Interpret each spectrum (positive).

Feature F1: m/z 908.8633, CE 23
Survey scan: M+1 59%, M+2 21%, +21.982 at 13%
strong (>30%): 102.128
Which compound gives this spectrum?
Composition C57H114NO6+; not identified further. Class: Glycerolipids. A better scan would help confirm this. It comes off at 12.1 min.

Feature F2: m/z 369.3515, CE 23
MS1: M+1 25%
strong (>30%): 369.351 [precursor]
medium (5-30%): 57.070 [C4H9+] 81.070 [C6H9+] 109.101 [C8H13+] 127.112 147.117 [C11H15+]
weak (<5%): 67.054 [C5H7+] 71.086 [C5H11+] 83.086 [C6H11+] 95.086 [C7H11+] 99.081 121.101 [C9H13+] 135.117 [C10H15+] 145.122 149.132 [C11H17+] 151.148 155.143 161.133 [C12H17+] 175.148 [C13H19+] 189.164 [C14H21+] 193.195 201.164 [C15H21+] 203.081 203.180 [C15H23+] 215.179 [C16H23+] 217.195 219.211 [C16H27+] 225.186 229.195 [C17H25+] 233.227 [C17H29+] 243.211 [C18H27+] 247.242 [C18H31+] 257.226 [C19H29+] 259.242 [C19H31+] 273.257 [C20H33+ (C7H12 lost)] 287.272 [C21H35+ (C6H10 lost)]
Annotation?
Composition C27H45+; not identified further. It comes off at 12.1 min.

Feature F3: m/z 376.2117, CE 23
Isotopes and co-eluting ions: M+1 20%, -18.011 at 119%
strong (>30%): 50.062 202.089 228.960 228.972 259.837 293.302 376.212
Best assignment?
Tentative composition C21H30NO5+. A better scan would help confirm this. Some main peaks are unassigned, so the spectrum may be mixed. It comes off at 12.1 min.

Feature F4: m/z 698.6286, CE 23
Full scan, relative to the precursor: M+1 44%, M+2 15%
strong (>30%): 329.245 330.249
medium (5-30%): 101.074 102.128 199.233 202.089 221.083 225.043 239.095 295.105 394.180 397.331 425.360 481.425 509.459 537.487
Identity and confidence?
Composition C42H84NO6+; not identified further. It comes off at 12.1 min.

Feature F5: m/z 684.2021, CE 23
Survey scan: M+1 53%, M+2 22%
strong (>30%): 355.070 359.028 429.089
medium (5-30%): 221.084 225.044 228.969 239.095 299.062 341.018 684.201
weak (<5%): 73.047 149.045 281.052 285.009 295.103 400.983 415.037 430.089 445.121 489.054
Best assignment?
Likely siloxane background ion. It comes off at 12.1 min.

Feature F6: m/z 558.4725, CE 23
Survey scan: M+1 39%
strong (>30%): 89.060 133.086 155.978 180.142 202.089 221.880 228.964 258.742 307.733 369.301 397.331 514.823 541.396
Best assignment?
Ion C32H64NO6+, likely [M+NH4]+ of C32H60O6; structure open. Some main peaks are unassigned, so the spectrum may be mixed. It comes off at 12.2 min.

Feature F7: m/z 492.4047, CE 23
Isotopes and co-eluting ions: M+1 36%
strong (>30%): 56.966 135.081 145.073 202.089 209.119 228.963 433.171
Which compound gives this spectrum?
Tentative composition C30H54NO4+. A better scan would help confirm this. It comes off at 12.2 min.

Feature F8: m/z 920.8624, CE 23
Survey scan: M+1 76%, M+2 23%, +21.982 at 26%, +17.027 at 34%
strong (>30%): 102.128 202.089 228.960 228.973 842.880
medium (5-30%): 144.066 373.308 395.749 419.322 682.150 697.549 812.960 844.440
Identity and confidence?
Tentative composition C58H114NO6+. It comes off at 12.2 min.

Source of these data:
Organism or sample type: Homo sapiens
Acquired on: Thermo Orbitrap Exploris 240
Sample metadata: time: 48 hours post infection; treatment: HCMV infection (TB40/E-GFP); material: cultured fibroblast cells; strain: HFF-hTERT fibroblasts; sample source: Primary human fibroblast cells (HFF)
Project: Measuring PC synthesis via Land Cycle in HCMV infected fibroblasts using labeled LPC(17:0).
